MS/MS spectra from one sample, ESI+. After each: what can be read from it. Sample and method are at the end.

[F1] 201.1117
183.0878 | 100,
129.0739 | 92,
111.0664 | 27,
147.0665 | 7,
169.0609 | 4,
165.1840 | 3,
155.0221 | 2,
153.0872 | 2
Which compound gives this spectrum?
Tentative composition C10H17O4+. A better scan would help confirm this. Much of the strong signal is not assigned to this ion. Eluted at 447 s.

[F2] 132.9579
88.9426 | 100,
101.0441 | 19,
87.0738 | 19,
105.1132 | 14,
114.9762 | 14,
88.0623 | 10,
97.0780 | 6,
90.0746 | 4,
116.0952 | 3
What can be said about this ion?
Reads as inorganic or metal-containing ion. A better scan would help confirm this. Confidence 0.73. Eluted at 447 s.

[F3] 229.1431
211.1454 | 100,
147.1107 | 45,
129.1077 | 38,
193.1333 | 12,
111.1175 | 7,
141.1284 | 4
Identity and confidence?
Tentative composition C12H21O4+. A better scan would help confirm this. Much of the strong signal is not assigned to this ion. Eluted at 448 s.

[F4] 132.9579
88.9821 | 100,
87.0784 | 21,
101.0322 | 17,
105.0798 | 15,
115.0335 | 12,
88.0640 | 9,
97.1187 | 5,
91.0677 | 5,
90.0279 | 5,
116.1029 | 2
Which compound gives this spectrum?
Reads as inorganic or metal-containing ion. A better scan would help confirm this. Confidence 0.76. Eluted at 449 s.

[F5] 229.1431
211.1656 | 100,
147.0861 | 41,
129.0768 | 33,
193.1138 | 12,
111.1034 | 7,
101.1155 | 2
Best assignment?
Tentative composition C12H21O4+. A better scan would help confirm this. Much of the strong signal is not assigned to this ion. Eluted at 449 s.

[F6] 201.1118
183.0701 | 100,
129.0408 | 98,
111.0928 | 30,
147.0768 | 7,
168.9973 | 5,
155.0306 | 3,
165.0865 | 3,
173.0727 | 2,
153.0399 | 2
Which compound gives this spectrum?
Tentative composition C10H17O4+. A better scan would help confirm this. Much of the strong signal is not assigned to this ion. Eluted at 450 s.

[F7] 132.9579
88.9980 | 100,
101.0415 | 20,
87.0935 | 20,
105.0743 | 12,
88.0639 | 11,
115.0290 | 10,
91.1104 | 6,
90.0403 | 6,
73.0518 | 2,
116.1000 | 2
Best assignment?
Reads as inorganic or metal-containing ion. A better scan would help confirm this. Confidence 0.77. Eluted at 450 s.

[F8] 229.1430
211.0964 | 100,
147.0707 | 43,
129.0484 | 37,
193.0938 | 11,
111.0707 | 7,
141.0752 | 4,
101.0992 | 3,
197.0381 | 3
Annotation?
Ion formula C12H21O4+; adduct and structure open. A better scan would help confirm this. Much of the strong signal is not assigned to this ion. Eluted at 450 s.

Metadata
Organism: Homo sapiens
Acquired on: LTQ Orbitrap Velos (Thermo Scientific)
Preparation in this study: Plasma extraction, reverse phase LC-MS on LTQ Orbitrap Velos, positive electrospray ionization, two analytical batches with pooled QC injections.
Sample metadata: material: maternal plasma
Data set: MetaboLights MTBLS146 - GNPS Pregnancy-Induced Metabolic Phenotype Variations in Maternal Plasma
Keywords: Homo sapiens
Accession: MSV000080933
